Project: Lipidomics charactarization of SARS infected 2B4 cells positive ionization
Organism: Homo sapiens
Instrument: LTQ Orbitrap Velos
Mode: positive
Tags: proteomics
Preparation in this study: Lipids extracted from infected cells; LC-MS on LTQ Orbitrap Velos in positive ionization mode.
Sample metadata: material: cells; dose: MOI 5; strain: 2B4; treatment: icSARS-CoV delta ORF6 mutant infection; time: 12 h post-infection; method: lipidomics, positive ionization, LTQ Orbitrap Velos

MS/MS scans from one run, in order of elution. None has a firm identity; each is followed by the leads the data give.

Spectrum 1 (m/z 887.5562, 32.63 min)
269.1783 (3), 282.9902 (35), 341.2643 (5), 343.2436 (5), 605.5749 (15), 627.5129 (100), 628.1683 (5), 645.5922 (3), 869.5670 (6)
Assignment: C45H85NaO13P+; most likely C45H85O13P as [M+Na]+. No structure assigned. A better scan would help confirm this. Estimated probability 0.88.

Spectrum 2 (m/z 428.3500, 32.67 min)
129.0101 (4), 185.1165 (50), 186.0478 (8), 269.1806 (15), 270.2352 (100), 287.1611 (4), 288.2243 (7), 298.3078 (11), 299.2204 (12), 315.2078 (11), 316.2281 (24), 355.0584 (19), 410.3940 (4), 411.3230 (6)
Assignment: Tentative composition C28H46NO2+. A better scan would help confirm this.

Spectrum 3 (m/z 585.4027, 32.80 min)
417.2151 (20, C24H34O4P+), 473.2776 (100, C28H42O4P+), 529.3394 (29, C32H50O4P+), 585.4008 (3, C36H58O4P+ precursor)
Assignment: Tentative composition C36H58O4P+. Class: Benzene and substituted derivatives. Estimated probability 0.60.

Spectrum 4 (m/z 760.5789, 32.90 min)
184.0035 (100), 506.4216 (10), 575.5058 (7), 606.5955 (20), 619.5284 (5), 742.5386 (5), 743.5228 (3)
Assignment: Tentative composition C42H83NO8P+. A better scan would help confirm this.

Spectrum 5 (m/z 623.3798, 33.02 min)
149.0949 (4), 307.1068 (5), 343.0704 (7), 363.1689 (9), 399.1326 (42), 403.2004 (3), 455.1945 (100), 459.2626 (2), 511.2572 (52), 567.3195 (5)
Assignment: Ranked ion formulas (unconfirmed): C38H56O5P+, score 0.25.

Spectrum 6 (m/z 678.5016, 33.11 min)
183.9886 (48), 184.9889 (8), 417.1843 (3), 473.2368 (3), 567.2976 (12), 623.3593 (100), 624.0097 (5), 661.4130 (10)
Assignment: The ion is C36H73NO8P+. A better scan would help confirm this. Much of the strong signal is not assigned to this ion.

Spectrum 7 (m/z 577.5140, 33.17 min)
95.0849 (68, C7H11+), 97.1005 (30, C7H13+), 109.1003 (47, C8H13+), 111.1160 (15, C8H15+), 121.1002 (23, C9H13+), 123.1158 (27, C9H15+), 135.1157 (27, C10H15+), 137.1313 (11, C10H17+), 149.1312 (12, C11H17+), 239.2350 (14, C16H31O+), 265.2505 (19, C18H33O+), 465.2512 (94), 521.3138 (26), 577.5142 (100, C37H69O4+ precursor)
Assignment: The ion is C37H69O4+. Class: Glycerolipids. Estimated probability 1.00.

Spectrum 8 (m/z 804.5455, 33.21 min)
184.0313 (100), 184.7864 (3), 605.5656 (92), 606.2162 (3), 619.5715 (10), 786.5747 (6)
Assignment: Tentative composition C46H79NO8P+. A better scan would help confirm this.

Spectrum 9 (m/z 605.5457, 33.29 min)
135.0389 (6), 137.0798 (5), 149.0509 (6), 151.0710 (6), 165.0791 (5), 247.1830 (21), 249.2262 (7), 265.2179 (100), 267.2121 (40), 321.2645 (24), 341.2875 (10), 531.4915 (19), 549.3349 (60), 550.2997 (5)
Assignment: The ion is C39H73O4+. A better scan would help confirm this.

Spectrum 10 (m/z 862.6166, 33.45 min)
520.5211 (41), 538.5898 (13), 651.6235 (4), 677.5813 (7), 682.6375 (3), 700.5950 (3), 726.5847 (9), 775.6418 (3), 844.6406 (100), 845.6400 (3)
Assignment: Tentative composition C46H88NO13+. A better scan would help confirm this. Much of the strong signal is not assigned to this ion.

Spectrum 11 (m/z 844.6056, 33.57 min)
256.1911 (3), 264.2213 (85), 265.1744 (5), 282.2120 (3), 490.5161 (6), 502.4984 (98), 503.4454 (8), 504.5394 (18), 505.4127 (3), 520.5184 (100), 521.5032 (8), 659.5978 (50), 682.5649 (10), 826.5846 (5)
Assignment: The ion is C46H86NO12+. A better scan would help confirm this.

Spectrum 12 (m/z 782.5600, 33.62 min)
184.0056 (100), 184.9998 (15), 185.9964 (4), 537.5349 (2), 599.6223 (3), 628.4964 (4, C34H72NNaO5P+), 641.5242 (12, C38H74O5P+), 695.5536 (2), 723.5577 (16), 764.5470 (19, C42H80NNaO7P+), 765.6758 (4)
Assignment: Tentative composition C42H82NNaO8P+. Another ion of the same compound would help confirm this. Estimated probability 0.81.

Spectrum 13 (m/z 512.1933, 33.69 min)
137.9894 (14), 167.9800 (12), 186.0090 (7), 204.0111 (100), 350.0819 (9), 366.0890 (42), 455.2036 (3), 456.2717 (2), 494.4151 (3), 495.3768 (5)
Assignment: The ion is C20H34NO14+. A better scan would help confirm this.

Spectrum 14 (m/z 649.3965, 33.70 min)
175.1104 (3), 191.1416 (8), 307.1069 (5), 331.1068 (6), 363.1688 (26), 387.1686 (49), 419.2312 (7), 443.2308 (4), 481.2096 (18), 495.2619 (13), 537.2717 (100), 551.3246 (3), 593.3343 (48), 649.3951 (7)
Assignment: Ranked ion formulas (unconfirmed): C40H58O5P+, score 0.35. Neutral losses: C4H8 to 593.3343.

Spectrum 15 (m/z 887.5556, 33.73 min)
269.2418 (2), 282.9765 (30), 341.2334 (5), 343.2984 (4), 605.5858 (16), 627.5493 (100, C38H75O6+), 645.6572 (2), 869.7339 (6)
Assignment: A weak lead: PI 38:4, C47H83O13P, [M+H]+. A better scan would help confirm this. Estimated probability 0.65.
